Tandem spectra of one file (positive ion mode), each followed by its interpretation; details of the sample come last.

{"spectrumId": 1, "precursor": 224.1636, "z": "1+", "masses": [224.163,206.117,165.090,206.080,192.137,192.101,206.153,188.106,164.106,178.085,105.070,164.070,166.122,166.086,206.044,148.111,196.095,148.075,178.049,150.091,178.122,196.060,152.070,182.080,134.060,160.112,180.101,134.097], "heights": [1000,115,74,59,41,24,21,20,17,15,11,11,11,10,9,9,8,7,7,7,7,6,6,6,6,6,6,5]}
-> Composition C13H22NO2+; not identified further. It comes off at 0.6 min.

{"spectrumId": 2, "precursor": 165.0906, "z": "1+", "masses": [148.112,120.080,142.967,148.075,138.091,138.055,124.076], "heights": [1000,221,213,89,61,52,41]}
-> By mass alone: 120.080 C8H10N+. It comes off at 1.1 min.

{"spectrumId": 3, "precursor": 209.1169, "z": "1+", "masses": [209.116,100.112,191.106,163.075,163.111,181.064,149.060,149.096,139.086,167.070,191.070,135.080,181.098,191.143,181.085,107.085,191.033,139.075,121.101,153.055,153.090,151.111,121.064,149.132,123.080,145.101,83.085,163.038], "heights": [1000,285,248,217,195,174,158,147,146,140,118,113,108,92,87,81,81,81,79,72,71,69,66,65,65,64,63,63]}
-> Tentative composition C12H17O3+. (p = 0.81). It comes off at 0.2 min.
Annotated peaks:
  m/z 83.085 C6H11+
  m/z 107.085 C8H11+
  m/z 121.064 C8H9O+ loss of C4H8O2
  m/z 121.101 C9H13+ loss of C3H4O3
  m/z 123.080 C8H11O+ loss of C4H6O2
  m/z 135.080 C9H11O+ loss of C3H6O2
  m/z 139.075 C8H11O2+ loss of C4H6O
  m/z 145.101 C11H13+ loss of CH2O2 + H2O
  m/z 149.060 C9H9O2+ loss of C3H8O
  m/z 149.096 C10H13O+ loss of C2H4O2
  m/z 151.111 C10H15O+ loss of C2H2O2
  m/z 153.055 C8H9O3+ loss of C4H8
  m/z 153.090 C9H13O2+ loss of C3H4O
  m/z 163.075 C10H11O2+ loss of C2H6O
  m/z 163.111 C11H15O+ loss of CH2O2
  m/z 167.070 C9H11O3+ loss of C3H6
  m/z 181.085 C10H13O3+ loss of C2H4
  m/z 191.106 C12H15O2+ loss of H2O
  m/z 209.116 C12H17O3+ precursor

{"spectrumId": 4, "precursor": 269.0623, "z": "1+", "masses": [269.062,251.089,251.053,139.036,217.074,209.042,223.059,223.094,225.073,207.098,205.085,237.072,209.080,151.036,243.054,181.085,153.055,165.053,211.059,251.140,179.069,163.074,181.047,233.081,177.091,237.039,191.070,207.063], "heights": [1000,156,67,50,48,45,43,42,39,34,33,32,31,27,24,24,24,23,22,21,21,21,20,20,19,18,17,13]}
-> C10H14NaO7+; most likely C10H14O7 as [M+Na]+. No structure assigned. It comes off at 2.2 min.

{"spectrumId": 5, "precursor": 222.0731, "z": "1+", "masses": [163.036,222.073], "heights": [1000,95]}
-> Tentative composition C9H13NNaO4+. (p = 0.67). It comes off at 2.1 min.
Annotated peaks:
  m/z 163.036 C7H8NaO3+ loss of C2H5NO
  m/z 222.073 C9H13NNaO4+ precursor

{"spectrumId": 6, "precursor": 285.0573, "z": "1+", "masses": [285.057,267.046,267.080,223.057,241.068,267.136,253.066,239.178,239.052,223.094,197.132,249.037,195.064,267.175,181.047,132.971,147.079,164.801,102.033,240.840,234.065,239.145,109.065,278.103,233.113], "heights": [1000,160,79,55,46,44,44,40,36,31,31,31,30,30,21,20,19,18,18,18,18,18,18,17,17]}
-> C10H14NaO8+; most likely C10H14O8 as [M+Na]+. No structure assigned. It comes off at 1.1 min.

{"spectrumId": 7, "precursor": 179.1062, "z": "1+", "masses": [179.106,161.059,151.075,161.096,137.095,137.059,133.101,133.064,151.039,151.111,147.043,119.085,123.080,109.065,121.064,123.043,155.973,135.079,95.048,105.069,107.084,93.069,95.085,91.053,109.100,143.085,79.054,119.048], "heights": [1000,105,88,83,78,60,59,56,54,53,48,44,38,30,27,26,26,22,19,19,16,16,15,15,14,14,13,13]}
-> Composition C11H15O2+; not identified further. (p = 1.00). It comes off at 0.9 min.
Annotated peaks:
  m/z 79.054 C6H7+
  m/z 91.053 C7H7+ loss of C4H8O2
  m/z 93.069 C7H9+ loss of C4H6O2
  m/z 95.048 C6H7O+ loss of C5H8O
  m/z 95.085 C7H11+ loss of C4H4O2
  m/z 105.069 C8H9+ loss of C3H6O2
  m/z 107.084 C8H11+ loss of C3H4O2
  m/z 109.065 C7H9O+ loss of C4H6O
  m/z 109.100 C8H13+ loss of C3H2O2
  m/z 119.048 C8H7O+ loss of C3H8O
  m/z 119.085 C9H11+ loss of C2H4O2
  m/z 121.064 C8H9O+ loss of C3H6O
  m/z 123.043 C7H7O2+ loss of C4H8
  m/z 123.080 C8H11O+ loss of C3H4O
  m/z 133.064 C9H9O+ loss of C2H6O
  m/z 133.101 C10H13+ loss of CH2O2
  m/z 135.079 C9H11O+ loss of C2H4O
  m/z 137.059 C8H9O2+ loss of C3H6
  m/z 137.095 C9H13O+ loss of C2H2O
  m/z 143.085 C11H11+ loss of 2 H2O
  m/z 151.075 C9H11O2+ loss of C2H4
  m/z 151.111 C10H15O+ loss of CO
  m/z 161.096 C11H13O+ loss of H2O
  m/z 179.106 C11H15O2+ precursor

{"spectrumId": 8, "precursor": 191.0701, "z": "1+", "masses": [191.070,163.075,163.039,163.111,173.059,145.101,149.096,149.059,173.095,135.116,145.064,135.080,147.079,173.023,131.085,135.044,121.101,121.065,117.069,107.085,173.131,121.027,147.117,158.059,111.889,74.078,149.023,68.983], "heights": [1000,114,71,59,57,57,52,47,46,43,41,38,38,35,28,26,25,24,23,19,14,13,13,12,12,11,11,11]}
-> Tentative composition C11H11O3+. (p = 0.82). It comes off at 0.2 min.
Annotated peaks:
  m/z 107.085 C8H11+ loss of C3O3
  m/z 117.069 C9H9+ loss of C2H2O3
  m/z 121.027 C7H5O2+ loss of C4H6O
  m/z 121.065 C8H9O+ loss of C3H2O2
  m/z 135.044 C8H7O2+ loss of C3H4O
  m/z 135.080 C9H11O+ loss of C2O2
  m/z 145.064 C10H9O+ loss of CH2O2
  m/z 147.079 C10H11O+ loss of CO2
  m/z 149.023 C8H5O3+ loss of C3H6
  m/z 149.059 C9H9O2+ loss of C2H2O
  m/z 163.039 C9H7O3+ loss of C2H4
  m/z 163.075 C10H11O2+ loss of CO
  m/z 173.059 C11H9O2+ loss of H2O
  m/z 191.070 C11H11O3+ precursor

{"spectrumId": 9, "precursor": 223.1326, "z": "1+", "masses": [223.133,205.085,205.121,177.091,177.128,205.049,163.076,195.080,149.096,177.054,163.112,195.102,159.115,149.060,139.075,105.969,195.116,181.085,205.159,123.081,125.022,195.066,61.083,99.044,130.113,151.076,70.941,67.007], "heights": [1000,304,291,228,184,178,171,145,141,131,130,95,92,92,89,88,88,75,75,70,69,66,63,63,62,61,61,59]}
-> Composition C13H19O3+; not identified further. It comes off at 0.3 min.

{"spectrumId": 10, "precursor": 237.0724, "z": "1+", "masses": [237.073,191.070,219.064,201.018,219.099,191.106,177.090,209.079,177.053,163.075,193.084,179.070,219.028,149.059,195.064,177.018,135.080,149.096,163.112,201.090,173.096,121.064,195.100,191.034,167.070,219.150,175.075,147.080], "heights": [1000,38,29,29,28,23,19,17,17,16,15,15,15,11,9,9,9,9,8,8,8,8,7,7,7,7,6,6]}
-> C10H14NaO5+; most likely C10H14O5 as [M+Na]+. No structure assigned. It comes off at 2.6 min.

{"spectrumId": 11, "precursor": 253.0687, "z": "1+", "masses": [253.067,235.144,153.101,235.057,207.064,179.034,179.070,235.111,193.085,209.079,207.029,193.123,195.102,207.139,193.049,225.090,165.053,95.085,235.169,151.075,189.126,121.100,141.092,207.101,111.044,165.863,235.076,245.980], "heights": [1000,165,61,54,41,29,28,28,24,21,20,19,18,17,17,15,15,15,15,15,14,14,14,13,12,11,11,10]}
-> Precursor loses CO2 to 209.079, CH2O2 to 207.064, C2H2O3 to 179.070. By mass alone: 151.075 C9H11O2+, 111.044 C6H7O2+, 95.085 C7H11+. It comes off at 1.2 min.

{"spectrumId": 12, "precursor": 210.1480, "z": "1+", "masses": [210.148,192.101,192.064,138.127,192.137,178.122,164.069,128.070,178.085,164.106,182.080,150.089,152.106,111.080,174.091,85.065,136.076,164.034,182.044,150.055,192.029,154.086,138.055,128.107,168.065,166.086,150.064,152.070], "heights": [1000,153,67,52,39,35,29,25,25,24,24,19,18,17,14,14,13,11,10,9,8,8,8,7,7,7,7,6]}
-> Tentative composition C12H20NO2+. It comes off at 0.6 min.

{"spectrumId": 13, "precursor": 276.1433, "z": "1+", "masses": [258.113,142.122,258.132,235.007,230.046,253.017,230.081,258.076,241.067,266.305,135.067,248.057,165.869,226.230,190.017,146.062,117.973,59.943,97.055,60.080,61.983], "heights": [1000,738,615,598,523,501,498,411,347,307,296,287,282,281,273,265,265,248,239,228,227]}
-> Precursor loses H2O to 258.132. By mass alone: 142.122 C8H16NO+. It comes off at 2.0 min.

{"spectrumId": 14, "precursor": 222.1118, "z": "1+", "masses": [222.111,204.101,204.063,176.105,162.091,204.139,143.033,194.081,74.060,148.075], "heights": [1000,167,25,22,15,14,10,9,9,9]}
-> C12H16NO3+; most likely C12H15NO3 as [M+H]+. No structure assigned. This scan alone may not settle the call. (p = 0.79). It comes off at 0.9 min.
Annotated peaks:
  m/z 74.060 C3H8NO+
  m/z 148.075 C9H10NO+ loss of C3H6O2
  m/z 162.091 C10H12NO+ loss of C2H4O2
  m/z 176.105 C11H14NO+ loss of CH2O2
  m/z 204.101 C12H14NO2+ loss of H2O
  m/z 222.111 C12H16NO3+ precursor

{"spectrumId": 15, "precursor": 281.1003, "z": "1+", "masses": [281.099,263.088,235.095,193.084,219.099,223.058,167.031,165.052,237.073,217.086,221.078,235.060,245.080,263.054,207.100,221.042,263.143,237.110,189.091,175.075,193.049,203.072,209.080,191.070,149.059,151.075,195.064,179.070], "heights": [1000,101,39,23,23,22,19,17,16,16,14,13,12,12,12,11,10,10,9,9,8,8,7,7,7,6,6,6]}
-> Precursor loses 2 H2O to 245.080, CH2O2 to 235.095, C2H2O3 to 207.100. It comes off at 2.4 min.

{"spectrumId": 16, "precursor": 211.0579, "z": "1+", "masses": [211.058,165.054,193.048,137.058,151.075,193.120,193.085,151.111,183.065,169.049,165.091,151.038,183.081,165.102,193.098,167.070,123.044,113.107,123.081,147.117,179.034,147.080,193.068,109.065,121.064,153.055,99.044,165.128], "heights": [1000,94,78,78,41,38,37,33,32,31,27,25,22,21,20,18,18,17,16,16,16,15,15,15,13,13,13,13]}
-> Precursor loses H2O to 193.048, CH2O2 to 165.054, C2H2O3 to 137.058. By mass alone: 169.049 C8H9O4+, 151.075 C9H11O2+, 121.064 C8H9O+, 109.065 C7H9O+. It comes off at 1.2 min.

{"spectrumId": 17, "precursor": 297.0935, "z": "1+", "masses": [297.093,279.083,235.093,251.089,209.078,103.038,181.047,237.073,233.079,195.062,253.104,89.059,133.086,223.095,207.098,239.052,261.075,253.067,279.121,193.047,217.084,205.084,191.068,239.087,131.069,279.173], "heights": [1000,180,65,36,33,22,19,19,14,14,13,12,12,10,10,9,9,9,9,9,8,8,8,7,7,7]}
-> C12H18NaO7+; most likely C12H18O7 as [M+Na]+. No structure assigned. (p = 0.88). It comes off at 2.4 min.
Annotated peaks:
  m/z 89.059 C4H9O2+
  m/z 103.038 C4H7O3+
  m/z 131.069 C6H11O3+
  m/z 133.086 C6H13O3+
  m/z 181.047 C7H10NaO4+
  m/z 193.047 C8H10NaO4+
  m/z 195.062 C8H12NaO4+
  m/z 205.084 C12H13O3+ loss of H5NaO4
  m/z 207.098 C10H16NaO3+ loss of C2H2O4
  m/z 209.078 C9H14NaO4+ loss of C3H4O3
  m/z 223.095 C12H15O4+ loss of H3NaO3
  m/z 235.093 C11H16NaO4+ loss of CH2O3
  m/z 237.073 C10H14NaO5+ loss of C2H4O2
  m/z 239.052 C9H12NaO6+ loss of C3H6O
  m/z 251.089 C11H16NaO5+ loss of CH2O2
  m/z 253.067 C10H14NaO6+ loss of C2H4O
  m/z 253.104 C11H18NaO5+ loss of CO2
  m/z 279.083 C12H16NaO6+ loss of H2O
  m/z 297.093 C12H18NaO7+ precursor

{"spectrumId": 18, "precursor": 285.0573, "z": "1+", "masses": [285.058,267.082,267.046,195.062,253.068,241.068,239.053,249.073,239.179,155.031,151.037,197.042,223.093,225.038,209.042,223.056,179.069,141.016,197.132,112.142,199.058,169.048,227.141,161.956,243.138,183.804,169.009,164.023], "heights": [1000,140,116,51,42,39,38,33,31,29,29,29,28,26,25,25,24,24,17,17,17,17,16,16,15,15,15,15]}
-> Tentative composition C10H14NaO8+. It comes off at 1.5 min.

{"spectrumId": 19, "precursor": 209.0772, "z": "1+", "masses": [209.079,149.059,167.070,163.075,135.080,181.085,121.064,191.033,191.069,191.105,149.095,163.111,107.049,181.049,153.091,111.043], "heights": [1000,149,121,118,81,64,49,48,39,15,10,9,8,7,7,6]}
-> C11H13O4+; most likely C11H12O4 as [M+H]+. No structure assigned. (p = 0.71). It comes off at 2.8 min.
Annotated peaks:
  m/z 107.049 C7H7O+
  m/z 111.043 C6H7O2+ loss of C5H6O2
  m/z 121.064 C8H9O+ loss of C3H4O3
  m/z 135.080 C9H11O+ loss of C2H2O3
  m/z 149.059 C9H9O2+ loss of C2H4O2
  m/z 153.091 C9H13O2+ loss of C2O2
  m/z 163.075 C10H11O2+ loss of CH2O2
  m/z 167.070 C9H11O3+ loss of C2H2O
  m/z 181.049 C9H9O4+ loss of C2H4
  m/z 181.085 C10H13O3+ loss of CO
  m/z 191.069 C11H11O3+ loss of H2O
  m/z 209.079 C11H13O4+ precursor

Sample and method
Source given for the study: environmental samples
Instrument: LTQ Orbitrap Elite
Material: sea spray aerosol on filter
Study: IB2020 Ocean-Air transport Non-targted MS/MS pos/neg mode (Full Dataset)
